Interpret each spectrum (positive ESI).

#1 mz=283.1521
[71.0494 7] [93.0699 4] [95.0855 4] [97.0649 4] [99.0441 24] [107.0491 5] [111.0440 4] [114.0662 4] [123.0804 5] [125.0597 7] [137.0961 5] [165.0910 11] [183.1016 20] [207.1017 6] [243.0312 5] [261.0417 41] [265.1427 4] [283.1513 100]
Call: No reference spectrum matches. Formula: undetermined. By mass alone: 95.0855 C7H11+, 93.0699 C7H9+. It comes off at 2.3 min.

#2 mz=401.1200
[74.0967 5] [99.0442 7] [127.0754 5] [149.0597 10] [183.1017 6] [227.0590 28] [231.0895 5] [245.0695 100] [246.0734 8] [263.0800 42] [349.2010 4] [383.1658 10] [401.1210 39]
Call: Tentative composition C19H22NaO8+. A better scan would help confirm this. Some main peaks are unassigned, so the spectrum may be mixed. It comes off at 2.3 min.

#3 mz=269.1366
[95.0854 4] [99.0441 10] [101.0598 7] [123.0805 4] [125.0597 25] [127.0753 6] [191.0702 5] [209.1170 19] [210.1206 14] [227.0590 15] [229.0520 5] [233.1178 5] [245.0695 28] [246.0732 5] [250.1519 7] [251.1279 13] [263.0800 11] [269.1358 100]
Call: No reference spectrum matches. Formula: undetermined. Losses from the precursor: C2H4O2 to 209.1170. By mass alone: 95.0854 C7H11+. It comes off at 2.3 min.

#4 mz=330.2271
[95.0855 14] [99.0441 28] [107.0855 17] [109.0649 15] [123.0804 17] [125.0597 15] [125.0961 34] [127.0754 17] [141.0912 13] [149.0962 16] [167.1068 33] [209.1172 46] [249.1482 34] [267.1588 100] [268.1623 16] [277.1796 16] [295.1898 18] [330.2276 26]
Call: Likely formula C17H28O5 ([M+NH4]+, ion C17H32NO5+). It comes off at 2.4 min.
Annotated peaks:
330.2276 = C17H32NO5+ (precursor)
295.1898 = C17H27O4+ (H2O + NH3 lost)
277.1796 = C17H25O3+ (2 H2O + NH3 lost)
267.1588 = C15H23O4+ (C2H9NO lost)
249.1482 = C15H21O3+ (C2H11NO2 lost)
167.1068 = C10H15O2+ (C7H17NO3 lost)
149.0962 = C10H13O+ (C7H19NO4 lost)
141.0912 = C8H13O2+ (C9H19NO3 lost)
127.0754 = C7H11O2+
125.0961 = C8H13O+
125.0597 = C7H9O2+
123.0804 = C8H11O+
109.0649 = C7H9O+
107.0855 = C8H11+
99.0441 = C5H7O2+
95.0855 = C7H11+

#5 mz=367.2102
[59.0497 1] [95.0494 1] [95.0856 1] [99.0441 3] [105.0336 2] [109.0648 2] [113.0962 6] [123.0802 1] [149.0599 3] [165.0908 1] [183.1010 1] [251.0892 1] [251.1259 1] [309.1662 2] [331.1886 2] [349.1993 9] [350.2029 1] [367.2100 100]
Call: Tentative composition C20H31O6+. It comes off at 2.4 min.
Annotated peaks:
367.2100 = C20H31O6+ (precursor)
349.1993 = C20H29O5+ (H2O lost)
331.1886 = C20H27O4+ (2 H2O lost)
183.1010 = C10H15O3+ (C10H16O3 lost)
165.0908 = C10H13O2+
149.0599 = C9H9O2+
123.0802 = C8H11O+
113.0962 = C7H13O+
109.0648 = C7H9O+
105.0336 = C7H5O+
99.0441 = C5H7O2+
95.0856 = C7H11+
95.0494 = C6H7O+
59.0497 = C3H7O+

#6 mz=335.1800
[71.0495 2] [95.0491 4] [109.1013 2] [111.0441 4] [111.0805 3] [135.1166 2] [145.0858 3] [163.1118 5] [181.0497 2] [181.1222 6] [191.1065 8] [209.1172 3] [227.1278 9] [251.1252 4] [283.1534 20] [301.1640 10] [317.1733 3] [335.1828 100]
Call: Tentative composition C17H28NaO5+. A better scan would help confirm this. It comes off at 2.4 min.
Annotated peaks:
335.1828 = C17H28NaO5+ (precursor)
317.1733 = C17H26NaO4+ (H2O lost)
251.1252 = C12H20NaO4+ (C5H8O lost)
227.1278 = C12H19O4+ (C5H9NaO lost)
209.1172 = C12H17O3+ (C5H11NaO2 lost)
191.1065 = C12H15O2+ (C5H13NaO3 lost)
181.1222 = C11H17O2+ (C6H11NaO3 lost)
181.0497 = C9H9O4+ (C8H19NaO lost)
163.1118 = C11H15O+ (C6H13NaO4 lost)
145.0858 = C7H13O3+ (C10H15NaO2 lost)
135.1166 = C10H15+
111.0805 = C7H11O+
111.0441 = C6H7O2+
109.1013 = C8H13+
95.0491 = C6H7O+
71.0495 = C4H7O+

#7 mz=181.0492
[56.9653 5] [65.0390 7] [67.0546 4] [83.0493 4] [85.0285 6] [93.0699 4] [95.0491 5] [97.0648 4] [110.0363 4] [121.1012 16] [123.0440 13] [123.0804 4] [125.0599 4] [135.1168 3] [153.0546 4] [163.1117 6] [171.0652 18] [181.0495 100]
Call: The ion is C9H9O4+. It comes off at 2.4 min.
Annotated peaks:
181.0495 = C9H9O4+ (precursor)
153.0546 = C8H9O3+ (CO lost)
125.0599 = C7H9O2+ (C2O2 lost)
123.0440 = C7H7O2+ (C2H2O2 lost)
110.0363 = C6H6O2+•
97.0648 = C6H9O+ (C3O3 lost)
95.0491 = C6H7O+ (C3H2O3 lost)
93.0699 = C7H9+ (C2O4 lost)
85.0285 = C4H5O2+ (C5H4O2 lost)
83.0493 = C5H7O+ (C4H2O3 lost)
67.0546 = C5H7+ (C4H2O4 lost)
65.0390 = C5H5+ (C4H4O4 lost)

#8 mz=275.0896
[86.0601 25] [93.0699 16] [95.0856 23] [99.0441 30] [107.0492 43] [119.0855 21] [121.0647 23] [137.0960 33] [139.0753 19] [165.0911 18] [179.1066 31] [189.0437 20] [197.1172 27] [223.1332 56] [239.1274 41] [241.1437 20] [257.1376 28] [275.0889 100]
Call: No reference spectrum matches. Formula: undetermined. By mass alone: 119.0855 C9H11+, 95.0856 C7H11+, 93.0699 C7H9+, 86.0601 C4H8NO+. It comes off at 2.4 min.

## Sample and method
Organism or sample type: Homo sapiens
MS platform: Q Exactive
Study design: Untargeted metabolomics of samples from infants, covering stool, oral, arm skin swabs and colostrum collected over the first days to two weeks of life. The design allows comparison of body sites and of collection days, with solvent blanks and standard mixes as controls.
This injection: method: C18 reverse phase, positive ESI, Q Exactive; material: oral cavity swab; extract: ethanol-water (9:1); time: day 1
